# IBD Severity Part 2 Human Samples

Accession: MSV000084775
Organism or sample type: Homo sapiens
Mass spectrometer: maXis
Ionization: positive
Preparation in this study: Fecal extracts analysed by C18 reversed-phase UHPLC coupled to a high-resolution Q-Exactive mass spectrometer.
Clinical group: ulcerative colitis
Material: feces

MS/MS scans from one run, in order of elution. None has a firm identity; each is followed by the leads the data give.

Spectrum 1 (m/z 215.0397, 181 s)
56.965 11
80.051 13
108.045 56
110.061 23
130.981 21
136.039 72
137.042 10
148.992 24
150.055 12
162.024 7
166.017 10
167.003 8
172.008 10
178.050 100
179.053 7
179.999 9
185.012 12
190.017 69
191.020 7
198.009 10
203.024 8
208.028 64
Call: Likely calcium adduct ion: CaC8H14NOCl+.

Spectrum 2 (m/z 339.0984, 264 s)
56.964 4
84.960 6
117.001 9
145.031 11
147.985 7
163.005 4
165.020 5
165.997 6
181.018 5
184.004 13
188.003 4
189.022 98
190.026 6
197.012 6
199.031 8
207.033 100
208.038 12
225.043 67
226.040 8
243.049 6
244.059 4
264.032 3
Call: Reads as siloxane background ion.

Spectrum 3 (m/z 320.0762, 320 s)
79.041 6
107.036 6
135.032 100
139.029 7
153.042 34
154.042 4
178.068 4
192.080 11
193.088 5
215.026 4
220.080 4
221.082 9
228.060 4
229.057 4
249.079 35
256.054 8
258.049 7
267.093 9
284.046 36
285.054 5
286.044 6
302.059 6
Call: Likely calcium adduct ion: CaC13H18N3O2S+.

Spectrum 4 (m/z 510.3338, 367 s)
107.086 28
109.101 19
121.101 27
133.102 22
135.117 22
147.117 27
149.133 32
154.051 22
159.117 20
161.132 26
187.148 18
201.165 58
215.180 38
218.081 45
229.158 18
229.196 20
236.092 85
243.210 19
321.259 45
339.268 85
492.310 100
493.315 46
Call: Best ion formula, uncertain: C28H48NO5S+. Class: Steroids and steroid derivatives.
Assigned peaks: 107.086: C8H11+ | 109.101: C8H13+ | 121.101: C9H13+ | 135.117: C10H15+ | 147.117: C11H15+ | 149.133: C11H17+ | 154.051: C4H12NO3S+ | 159.117: C12H15+ | 161.132: C12H17+ | 187.148: C14H19+ | 229.158: C16H21O+ | 492.310: C28H46NO4S+ (loss of H2O)

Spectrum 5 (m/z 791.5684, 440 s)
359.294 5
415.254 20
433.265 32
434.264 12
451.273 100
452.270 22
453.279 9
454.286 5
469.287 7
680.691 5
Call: Best ion formula, uncertain: C48H80KO6+. Another ion of the same compound would help confirm this.

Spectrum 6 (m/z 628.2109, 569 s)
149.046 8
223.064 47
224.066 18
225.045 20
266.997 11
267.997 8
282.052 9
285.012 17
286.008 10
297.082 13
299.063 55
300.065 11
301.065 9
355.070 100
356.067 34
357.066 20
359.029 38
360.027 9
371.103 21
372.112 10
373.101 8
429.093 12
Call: Reads as siloxane background ion. This scan alone may not settle the call.

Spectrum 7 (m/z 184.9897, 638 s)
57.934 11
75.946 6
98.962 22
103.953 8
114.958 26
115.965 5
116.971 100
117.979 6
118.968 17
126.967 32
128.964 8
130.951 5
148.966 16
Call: Reads as inorganic or metal-containing ion.

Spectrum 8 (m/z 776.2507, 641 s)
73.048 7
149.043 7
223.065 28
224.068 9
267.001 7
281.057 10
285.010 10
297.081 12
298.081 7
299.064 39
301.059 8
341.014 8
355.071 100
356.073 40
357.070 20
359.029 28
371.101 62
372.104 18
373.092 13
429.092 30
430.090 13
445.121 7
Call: Reads as siloxane background ion.

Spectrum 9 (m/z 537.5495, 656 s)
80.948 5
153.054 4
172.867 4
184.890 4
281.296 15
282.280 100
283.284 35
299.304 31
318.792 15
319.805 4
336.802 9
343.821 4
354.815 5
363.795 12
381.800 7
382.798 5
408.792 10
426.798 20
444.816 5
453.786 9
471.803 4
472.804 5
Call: Reads as inorganic or metal-containing ion. This scan alone may not settle the call.

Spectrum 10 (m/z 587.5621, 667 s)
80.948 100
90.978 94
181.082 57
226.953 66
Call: Reads as inorganic or metal-containing ion.

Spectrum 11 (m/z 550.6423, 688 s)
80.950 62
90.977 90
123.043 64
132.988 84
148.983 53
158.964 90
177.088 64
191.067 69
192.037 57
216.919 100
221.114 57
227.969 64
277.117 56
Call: Reads as inorganic or metal-containing ion. This scan alone may not settle the call.

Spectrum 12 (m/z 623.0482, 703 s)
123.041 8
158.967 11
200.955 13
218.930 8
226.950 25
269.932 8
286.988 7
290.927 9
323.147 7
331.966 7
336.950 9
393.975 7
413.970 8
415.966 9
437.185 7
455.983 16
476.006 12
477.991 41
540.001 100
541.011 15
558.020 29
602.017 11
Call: Reads as inorganic or metal-containing ion. This scan alone may not settle the call.

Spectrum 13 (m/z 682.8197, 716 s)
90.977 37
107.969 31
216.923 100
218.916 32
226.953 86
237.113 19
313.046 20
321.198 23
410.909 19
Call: Reads as inorganic or metal-containing ion.

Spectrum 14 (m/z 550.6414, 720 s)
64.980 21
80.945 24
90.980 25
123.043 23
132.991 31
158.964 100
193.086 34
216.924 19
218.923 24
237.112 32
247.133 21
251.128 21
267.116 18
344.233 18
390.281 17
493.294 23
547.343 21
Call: Reads as inorganic or metal-containing ion. This scan alone may not settle the call.

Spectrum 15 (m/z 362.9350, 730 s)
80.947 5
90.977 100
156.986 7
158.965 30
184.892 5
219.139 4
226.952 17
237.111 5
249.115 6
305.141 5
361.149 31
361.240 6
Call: Reads as inorganic or metal-containing ion.
